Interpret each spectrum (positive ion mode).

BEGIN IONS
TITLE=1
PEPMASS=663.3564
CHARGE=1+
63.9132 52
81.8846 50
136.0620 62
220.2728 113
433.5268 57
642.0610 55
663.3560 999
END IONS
Ion formula C30H56NaO14+; adduct and structure open. This ion alone may not settle the call. Eluted at 324 s.

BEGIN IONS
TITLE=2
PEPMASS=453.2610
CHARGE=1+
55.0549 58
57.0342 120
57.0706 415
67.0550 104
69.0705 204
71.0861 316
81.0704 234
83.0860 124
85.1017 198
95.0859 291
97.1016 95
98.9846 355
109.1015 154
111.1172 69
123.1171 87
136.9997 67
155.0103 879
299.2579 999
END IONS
Best ion formula, uncertain: C21H42O8P+. Eluted at 327 s.
Peak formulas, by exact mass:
- 299.2579 C18H35O3+ (loss of C3H7O5P)
- 155.0103 C3H8O5P+
- 136.9997 C3H6O4P+
- 123.1171 C9H15+
- 111.1172 C8H15+
- 109.1015 C8H13+
- 98.9846 H4O4P+
- 97.1016 C7H13+
- 95.0859 C7H11+
- 85.1017 C6H13+
- 83.0860 C6H11+
- 81.0704 C6H9+
- 71.0861 C5H11+
- 69.0705 C5H9+
- 67.0550 C5H7+
- 57.0706 C4H9+
- 57.0342 C3H5O+
- 55.0549 C4H7+

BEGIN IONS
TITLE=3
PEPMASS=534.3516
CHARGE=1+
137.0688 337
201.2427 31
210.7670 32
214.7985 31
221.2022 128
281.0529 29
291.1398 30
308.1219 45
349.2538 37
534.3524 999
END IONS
Likely formula C27H49N3O6 ([M+Na]+, ion C27H49N3NaO6+). Class: Carboxylic acids and derivatives. This ion alone may not settle the call. Eluted at 337 s.
Peak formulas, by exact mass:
- 534.3524 C27H49N3NaO6+ (precursor)
- 349.2538 C25H33O+ (loss of C2H16N3NaO5)
- 308.1219 C12H19N3NaO5+
- 221.2022 C14H25N2+
- 137.0688 C5H10N2NaO+

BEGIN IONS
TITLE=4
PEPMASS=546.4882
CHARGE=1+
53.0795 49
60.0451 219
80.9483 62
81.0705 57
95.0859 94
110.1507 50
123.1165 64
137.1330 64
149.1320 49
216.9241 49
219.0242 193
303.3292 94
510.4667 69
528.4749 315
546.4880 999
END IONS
Best ion formula, uncertain: C35H64NO3+. Eluted at 341 s.

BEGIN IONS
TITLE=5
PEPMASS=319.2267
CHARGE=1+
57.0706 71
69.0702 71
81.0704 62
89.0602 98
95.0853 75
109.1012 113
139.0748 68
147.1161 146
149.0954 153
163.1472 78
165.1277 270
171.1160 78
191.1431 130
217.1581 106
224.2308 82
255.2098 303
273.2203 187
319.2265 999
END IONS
Likely formula C20H30O3 ([M+H]+, ion C20H31O3+). Eluted at 341 s.
Peak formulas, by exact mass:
- 319.2265 C20H31O3+ (precursor)
- 217.1581 C15H21O+ (loss of C5H10O2)
- 191.1431 C13H19O+ (loss of C7H12O2)
- 165.1277 C11H17O+ (loss of C9H14O2)
- 149.0954 C10H13O+ (loss of C10H18O2)
- 147.1161 C11H15+ (loss of C9H16O3)
- 139.0748 C8H11O2+ (loss of C12H20O)
- 109.1012 C8H13+
- 95.0853 C7H11+
- 81.0704 C6H9+
- 69.0702 C5H9+
- 57.0706 C4H9+

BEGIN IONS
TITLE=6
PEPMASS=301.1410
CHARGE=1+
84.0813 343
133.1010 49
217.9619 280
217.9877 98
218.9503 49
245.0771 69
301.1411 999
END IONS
Small ions: 133.1010 C10H13+, 84.0813 C5H10N+. Often a marker: 84.0813 (lysine or pipecolate immonium); isomers are possible. Formula: undetermined. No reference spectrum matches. Eluted at 349 s.

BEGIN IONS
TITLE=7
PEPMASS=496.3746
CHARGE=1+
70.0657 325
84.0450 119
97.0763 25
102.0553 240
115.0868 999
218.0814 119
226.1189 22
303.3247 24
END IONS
Best ion formula, uncertain: C27H50N3O5+. Eluted at 352 s.
Peak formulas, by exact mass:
- 218.0814 C12H12NO3+
- 115.0868 C5H11N2O+
- 102.0553 C4H8NO2+
- 84.0450 C4H6NO+
- 70.0657 C4H8N+

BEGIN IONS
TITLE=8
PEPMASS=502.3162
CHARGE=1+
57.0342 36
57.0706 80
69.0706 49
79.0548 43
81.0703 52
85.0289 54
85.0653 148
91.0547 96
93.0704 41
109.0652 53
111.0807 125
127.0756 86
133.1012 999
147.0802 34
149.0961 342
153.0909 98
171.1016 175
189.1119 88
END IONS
[M+NH4]+ of C29H40O6, probably CCCc1ccc(C2OC(C(O)CO)C3OC(c4ccc(CCC)cc4)OC(CCC)C3O2)cc1. Class: Benzene and substituted derivatives. Eluted at 360 s.
Peak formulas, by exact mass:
- 189.1119 C9H17O4+
- 171.1016 C9H15O3+
- 153.0909 C9H13O2+
- 149.0961 C10H13O+
- 133.1012 C10H13+
- 127.0756 C7H11O2+
- 111.0807 C7H11O+
- 109.0652 C7H9O+
- 93.0704 C7H9+
- 91.0547 C7H7+ benzyl/tropylium
- 85.0653 C5H9O+
- 85.0289 C4H5O2+
- 81.0703 C6H9+
- 79.0548 C6H7+
- 69.0706 C5H9+
- 57.0706 C4H9+
Ranked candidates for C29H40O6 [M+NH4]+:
- 81% CCCc1ccc(C2OC(C(O)CO)C3OC(c4ccc(CCC)cc4)OC(CCC)C3O2)cc1
- 19% none of these

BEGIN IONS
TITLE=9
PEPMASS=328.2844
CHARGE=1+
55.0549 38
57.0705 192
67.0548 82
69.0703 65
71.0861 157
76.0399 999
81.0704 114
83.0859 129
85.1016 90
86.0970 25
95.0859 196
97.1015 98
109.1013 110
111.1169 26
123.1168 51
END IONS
Likely formula C19H37NO3 ([M+H]+, ion C19H38NO3+). Class: Carboxylic acids and derivatives. Eluted at 366 s.
Peak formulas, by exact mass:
- 123.1168 C9H15+
- 109.1013 C8H13+
- 97.1015 C7H13+
- 95.0859 C7H11+
- 85.1016 C6H13+
- 83.0859 C6H11+
- 81.0704 C6H9+
- 76.0399 C2H6NO2+
- 71.0861 C5H11+
- 69.0703 C5H9+
- 67.0548 C5H7+
- 57.0705 C4H9+
Ranked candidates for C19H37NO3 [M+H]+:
- 21% Margaroylglycine, CCCCCCCCCCCCCCCCC(=O)NCC(=O)O
- 79% none of these

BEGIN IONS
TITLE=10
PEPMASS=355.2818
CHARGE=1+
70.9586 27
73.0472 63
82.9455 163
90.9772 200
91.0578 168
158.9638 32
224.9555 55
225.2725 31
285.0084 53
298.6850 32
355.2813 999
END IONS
Ion formula C19H40NaO4+; adduct and structure open. This ion alone may not settle the call. Eluted at 375 s.

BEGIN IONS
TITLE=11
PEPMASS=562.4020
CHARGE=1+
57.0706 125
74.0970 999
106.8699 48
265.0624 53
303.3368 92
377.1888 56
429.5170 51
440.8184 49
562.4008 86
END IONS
Small ions: 74.0970 C4H12N+. Tentative formulas, best first: C33H57NO4P+ 0.19. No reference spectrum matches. Eluted at 405 s.

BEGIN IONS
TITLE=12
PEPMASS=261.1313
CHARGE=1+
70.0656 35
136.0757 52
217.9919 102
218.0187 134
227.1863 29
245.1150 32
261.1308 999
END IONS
Small ions: 136.0757 C8H10NO+, 70.0656 C4H8N+. Often a marker: 136.0757 (tyrosine immonium), 70.0656 (proline immonium); isomers are possible. Formula: undetermined. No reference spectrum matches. Eluted at 434 s.

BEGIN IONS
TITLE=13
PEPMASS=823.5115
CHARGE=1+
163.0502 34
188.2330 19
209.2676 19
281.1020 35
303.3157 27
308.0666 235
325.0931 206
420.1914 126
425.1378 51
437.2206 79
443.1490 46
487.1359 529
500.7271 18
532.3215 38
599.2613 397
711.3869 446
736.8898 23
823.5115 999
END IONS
[M+H]+ of C48H66N6O6; best candidate, uncertain: Ethylhexyl triazone, CCCCC(CC)COC(=O)c1ccc(Nc2nc(Nc3ccc(C(=O)OCC(CC)CCCC)cc3)nc(Nc3ccc(C(=O)OCC(CC)CCCC)cc3)n2)cc1. Eluted at 471 s.
Peak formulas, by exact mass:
- 823.5115 C48H67N6O6+ (precursor)
- 711.3869 C40H51N6O6+ (loss of C8H16)
- 599.2613 C32H35N6O6+
- 532.3215 C37H42NO2+
- 487.1359 C24H19N6O6+
- 443.1490 C27H23O6+
- 420.1914 C24H26N3O4+
- 325.0931 C16H13N4O4+
- 308.0666 C16H10N3O4+
- 281.1020 C14H17O6+
- 163.0502 C8H7N2O2+
Ranked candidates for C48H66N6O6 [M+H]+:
- 63% Ethylhexyl triazone, CCCCC(CC)COC(=O)c1ccc(Nc2nc(Nc3ccc(C(=O)OCC(CC)CCCC)cc3)nc(Nc3ccc(C(=O)OCC(CC)CCCC)cc3)n2)cc1
- 37% none of these

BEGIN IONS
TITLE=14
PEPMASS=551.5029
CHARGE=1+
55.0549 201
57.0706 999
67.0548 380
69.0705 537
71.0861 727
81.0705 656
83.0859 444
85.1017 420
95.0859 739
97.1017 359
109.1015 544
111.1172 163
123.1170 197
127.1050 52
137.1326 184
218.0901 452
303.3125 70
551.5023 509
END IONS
Best ion formula, uncertain: C35H67O4+. Eluted at 485 s.
Peak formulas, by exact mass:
- 551.5023 C35H67O4+ (precursor)
- 137.1326 C10H17+
- 123.1170 C9H15+
- 111.1172 C8H15+
- 109.1015 C8H13+
- 97.1017 C7H13+
- 95.0859 C7H11+
- 85.1017 C6H13+
- 83.0859 C6H11+
- 81.0705 C6H9+
- 71.0861 C5H11+
- 69.0705 C5H9+
- 67.0548 C5H7+
- 57.0706 C4H9+
- 55.0549 C4H7+

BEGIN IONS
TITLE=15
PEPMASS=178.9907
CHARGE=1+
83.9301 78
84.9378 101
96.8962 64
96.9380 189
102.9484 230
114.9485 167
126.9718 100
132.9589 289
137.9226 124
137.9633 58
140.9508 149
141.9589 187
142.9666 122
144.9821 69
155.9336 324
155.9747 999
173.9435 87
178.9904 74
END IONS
Likely inorganic or metal-containing ion. Eluted at 490 s.

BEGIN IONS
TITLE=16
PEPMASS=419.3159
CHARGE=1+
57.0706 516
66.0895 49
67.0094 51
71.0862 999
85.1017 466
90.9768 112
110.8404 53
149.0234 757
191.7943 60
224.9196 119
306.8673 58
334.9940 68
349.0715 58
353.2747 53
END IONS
Likely formula C26H42O4 ([M+H]+, ion C26H43O4+). Eluted at 490 s.
Peak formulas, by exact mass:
- 149.0234 C8H5O3+
- 85.1017 C6H13+
- 71.0862 C5H11+
- 57.0706 C4H9+
Ranked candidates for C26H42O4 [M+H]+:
- 30% Diisononyl phthalate, CC(C)CCCCCCOC(=O)c1ccccc1C(=O)OCCCCCCC(C)C
- 5% Bis(3,5,5-trimethylhexyl) phthalate, CC(CCOC(=O)c1ccccc1C(=O)OCCC(C)CC(C)(C)C)CC(C)(C)C
- 3% bis(2,4-dimethylheptyl) benzene-1,2-dicarboxylate, CCCC(C)CC(C)COC(=O)c1ccccc1C(=O)OCC(C)CC(C)CCC
- 62% none of these

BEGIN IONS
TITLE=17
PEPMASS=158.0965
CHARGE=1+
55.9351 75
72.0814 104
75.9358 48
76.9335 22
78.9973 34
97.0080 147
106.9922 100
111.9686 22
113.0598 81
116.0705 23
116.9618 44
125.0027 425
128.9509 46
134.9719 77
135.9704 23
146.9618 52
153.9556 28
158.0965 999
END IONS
Formula: undetermined. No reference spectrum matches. Eluted at 494 s.

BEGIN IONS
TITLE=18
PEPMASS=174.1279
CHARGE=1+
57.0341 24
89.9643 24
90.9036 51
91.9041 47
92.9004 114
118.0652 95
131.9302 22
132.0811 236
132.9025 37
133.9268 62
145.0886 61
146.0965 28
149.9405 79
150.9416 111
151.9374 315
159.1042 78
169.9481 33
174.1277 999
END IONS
Ion formula C12H16N+; adduct and structure open. Eluted at 501 s.

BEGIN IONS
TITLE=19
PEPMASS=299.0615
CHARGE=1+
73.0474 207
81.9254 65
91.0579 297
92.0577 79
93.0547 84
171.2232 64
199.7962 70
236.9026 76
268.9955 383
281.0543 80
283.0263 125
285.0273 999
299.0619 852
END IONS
Likely metal adduct ion. Eluted at 599 s.

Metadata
Organism: Bacillus subtilis
Mass spectrometer: Q Exactive HF
Preparation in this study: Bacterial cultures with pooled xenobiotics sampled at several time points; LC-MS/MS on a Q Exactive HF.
Sample metadata: method: Q Exactive HF; time: time point 9
Dataset: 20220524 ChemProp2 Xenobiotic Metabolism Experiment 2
